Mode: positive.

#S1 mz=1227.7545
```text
1209.7719; 12%
1006.6608; 14% [C52H96NO17+]
767.0113; 11%
683.5562; 13%
539.5208; 11%
522.5204; 11%
521.5096; 25%
520.5084; 69%
503.4970; 19%
502.4954; 19% [C34H64NO+]
367.1448; 23%
366.1389; 100% [C14H24NO10+]
265.2684; 15%
264.2674; 37% [C18H34N+]
204.0878; 78% [C11H12N2O2+•]
186.0751; 16% [C8H12NO4+]
144.0645; 12% [C6H10NO3+]
89.9015; 13%
```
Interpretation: [M+H]+ of C60H110N2O23; a weak lead is CCCCCCCCCCCCCC=CC(O)C(COC1OC(CO)C(OC2OC(COC3OC(CO)C(O)C(O)C3NC(C)=O)C(O)C(OC3OC(CO)C(O)C(O)C3O)C2O)C(O)C1O)NC(=O)CCCCCCCCCCCCCCC or something close to it. RT 12.0 min.

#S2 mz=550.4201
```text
550.4221; 27% [precursor]
533.4080; 15%
532.4102; 16% [C29H59NO5P+]
509.3856; 9%
477.3969; 7%
476.3883; 24% [C26H55NO4P+]
459.1952; 7%
396.4158; 27%
380.4151; 9%
379.4136; 28%
378.4084; 100% [C26H52N+]
357.2441; 7%
342.3125; 8%
273.1591; 8% [C14H26O3P+]
203.8763; 8%
155.0101; 15% [C3H8O5P+]
142.9393; 13%
142.0224; 8%
```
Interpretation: Probably LPE O-24:1, C29H60NO6P, as [M+H]+. RT 12.1 min.

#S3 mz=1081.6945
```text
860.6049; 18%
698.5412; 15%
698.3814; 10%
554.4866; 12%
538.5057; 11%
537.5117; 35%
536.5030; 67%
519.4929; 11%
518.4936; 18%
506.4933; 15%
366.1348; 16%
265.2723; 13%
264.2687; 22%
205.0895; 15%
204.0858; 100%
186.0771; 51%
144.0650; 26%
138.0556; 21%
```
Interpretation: Fragments with one fitting formula: 144.0650 C6H10NO3+, 138.0556 C7H8NO2+. No formula scored well. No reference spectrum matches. RT 12.1 min.

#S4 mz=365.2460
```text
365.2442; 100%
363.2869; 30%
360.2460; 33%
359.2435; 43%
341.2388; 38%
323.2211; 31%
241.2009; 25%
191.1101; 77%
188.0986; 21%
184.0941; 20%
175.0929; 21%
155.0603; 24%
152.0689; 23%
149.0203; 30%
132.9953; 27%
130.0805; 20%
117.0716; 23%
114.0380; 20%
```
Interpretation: Composition C23H34NaO2+; not identified further. Another ion of the same compound would help confirm this. Much of the strong signal is not assigned to this ion. RT 12.2 min.

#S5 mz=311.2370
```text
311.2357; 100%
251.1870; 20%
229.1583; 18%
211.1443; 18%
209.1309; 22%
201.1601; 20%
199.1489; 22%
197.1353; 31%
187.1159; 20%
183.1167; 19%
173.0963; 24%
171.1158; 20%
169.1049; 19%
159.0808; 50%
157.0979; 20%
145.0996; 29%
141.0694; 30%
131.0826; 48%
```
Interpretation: Best ion formula, uncertain: C22H31O+. RT 12.2 min.

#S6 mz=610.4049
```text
608.4567; 12%
505.3635; 7% [C27H54O6P+]
439.4007; 7%
438.3917; 22% [C27H52NO3+]
427.4038; 9%
426.4000; 26%
425.3974; 100% [C27H53O3+]
423.3930; 6%
341.2327; 9% [C19H33O5+]
324.2213; 7%
260.0424; 6%
258.1086; 5% [C8H21NO6P+]
242.0421; 7% [C6H13NO7P+]
184.0735; 38% [C5H15NO4P+]
173.0210; 18% [C3H10O6P+]
155.0099; 22% [C3H8O5P+]
104.1045; 8%
98.9819; 10%
```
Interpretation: Probably LPS 24:0, C30H60NO9P, as [M+H]+. RT 12.2 min.

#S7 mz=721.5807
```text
721.5844; 3% [precursor]
665.4595; 3%
664.4656; 16%
558.5040; 1%
542.4951; 1%
541.4756; 4%
540.4727; 16%
500.4778; 1%
264.2677; 1%
186.0782; 1%
185.0751; 8%
184.0735; 100% [C5H15NO4P+]
166.0623; 1%
146.9818; 5%
125.0003; 3%
```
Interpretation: Best ion formula, uncertain: C39H82N2O7P+. RT 12.2 min.

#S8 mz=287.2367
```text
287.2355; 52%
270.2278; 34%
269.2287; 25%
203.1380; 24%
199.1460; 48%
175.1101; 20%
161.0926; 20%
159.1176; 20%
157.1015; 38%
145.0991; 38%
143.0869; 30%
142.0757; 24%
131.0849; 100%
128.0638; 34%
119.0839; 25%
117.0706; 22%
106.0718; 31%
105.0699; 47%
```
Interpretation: Fragments with one fitting formula: 157.1015 C12H13+, 131.0849 C10H11+, 117.0706 C9H9+, 105.0699 C8H9+. No formula scored well. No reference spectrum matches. RT 12.3 min.

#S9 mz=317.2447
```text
287.2310; 30%
269.2274; 33%
245.2256; 33% [C18H29+]
163.1464; 33%
161.1299; 38%
161.0971; 34%
159.1164; 37% [C12H15+]
157.1010; 29%
147.1162; 64% [C11H15+]
145.1028; 41%
135.1162; 58% [C10H15+]
133.1000; 100% [C10H13+]
131.0857; 32% [C10H11+]
121.1012; 52% [C9H13+]
119.0853; 83% [C9H11+]
117.0695; 50% [C9H9+]
107.0850; 35% [C8H11+]
105.0689; 61% [C8H9+]
```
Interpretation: Tentatively the lipid FA 18:2 methyl ester (C19H34O2, [M+Na]+). Another ion of the same compound would help confirm this. RT 12.4 min.

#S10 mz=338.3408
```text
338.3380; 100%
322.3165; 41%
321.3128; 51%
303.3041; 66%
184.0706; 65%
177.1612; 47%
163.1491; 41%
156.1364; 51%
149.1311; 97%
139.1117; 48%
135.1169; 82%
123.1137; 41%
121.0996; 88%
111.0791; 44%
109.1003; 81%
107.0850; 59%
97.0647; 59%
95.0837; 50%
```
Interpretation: Mass differences fit NH3 to 321.3128, H2O + NH3 to 303.3041. Fragments with one fitting formula: 135.1169 C10H15+, 109.1003 C8H13+, 107.0850 C8H11+. No formula scored well. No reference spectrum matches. RT 12.4 min.

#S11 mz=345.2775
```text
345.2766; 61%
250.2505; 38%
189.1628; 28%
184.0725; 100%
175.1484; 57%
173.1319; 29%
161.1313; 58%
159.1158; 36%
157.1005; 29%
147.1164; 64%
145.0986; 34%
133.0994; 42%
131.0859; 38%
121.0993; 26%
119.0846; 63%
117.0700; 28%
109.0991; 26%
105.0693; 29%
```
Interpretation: Fragments with one fitting formula: 173.1319 C13H17+, 161.1313 C12H17+, 159.1158 C12H15+, 157.1005 C12H13+, 147.1164 C11H15+, 131.0859 C10H11+, 119.0846 C9H11+, 117.0700 C9H9+, 105.0693 C8H9+. No formula scored well. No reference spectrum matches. RT 12.4 min.

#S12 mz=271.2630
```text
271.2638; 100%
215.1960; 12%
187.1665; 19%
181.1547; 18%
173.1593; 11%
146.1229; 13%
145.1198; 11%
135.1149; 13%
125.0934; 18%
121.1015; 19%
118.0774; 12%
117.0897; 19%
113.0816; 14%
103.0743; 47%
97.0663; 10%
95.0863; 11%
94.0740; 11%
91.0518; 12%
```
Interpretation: [M+H]+ of C17H34O2; probably Methyl hexadecanoate, CCCCCCCCCCCCCCCC(=O)OC or a near isomer. RT 12.7 min.

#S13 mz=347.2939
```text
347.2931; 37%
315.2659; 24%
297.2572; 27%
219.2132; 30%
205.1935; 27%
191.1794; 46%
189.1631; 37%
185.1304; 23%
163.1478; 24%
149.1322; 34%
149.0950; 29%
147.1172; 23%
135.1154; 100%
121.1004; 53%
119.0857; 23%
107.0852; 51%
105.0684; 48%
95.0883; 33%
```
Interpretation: Best ion formula, uncertain: C23H39O2+. RT 12.8 min.

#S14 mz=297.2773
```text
265.2517; 37% [C18H33O+]
247.2428; 58% [C18H31+]
191.1786; 29%
181.1566; 23%
177.1639; 28%
167.1412; 28%
163.1478; 50% [C12H19+]
153.1257; 21%
149.1320; 82% [C11H17+]
139.1123; 24% [C9H15O+]
135.1159; 100% [C10H15+]
123.1167; 22% [C9H15+]
121.1007; 93% [C9H13+]
111.0808; 38% [C7H11O+]
109.1017; 39% [C8H13+]
107.0846; 42% [C8H11+]
97.1025; 23%
95.0832; 33%
```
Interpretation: Tentatively the lipid FA 18:1 methyl ester (C19H36O2, [M+H]+). RT 12.8 min.

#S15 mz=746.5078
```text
576.5570; 17%
414.2103; 14%
389.2733; 15%
388.2590; 17% [C20H39NO4P+]
387.2552; 14% [C27H33NO+•]
385.2691; 20% [C18H42O6P+]
361.2706; 23% [C23H37O3+]
360.2602; 22%
359.2583; 61% [C23H35O3+]
282.2798; 16% [C18H36NO+]
265.2783; 19%
264.2678; 37% [C18H34N+]
204.0847; 13%
186.0770; 14%
185.0739; 15%
184.0714; 100% [C9H12O4+•]
144.0687; 13%
95.0869; 13%
```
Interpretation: Best ion formula, uncertain: C43H73NO7P+. RT 12.9 min.

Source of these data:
Organism: Mus musculus
Mass spectrometer: maXis
Preparation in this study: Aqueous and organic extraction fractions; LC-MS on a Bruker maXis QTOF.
Extract: aqueous
Title: Mouse dataset
Keywords: Mouse
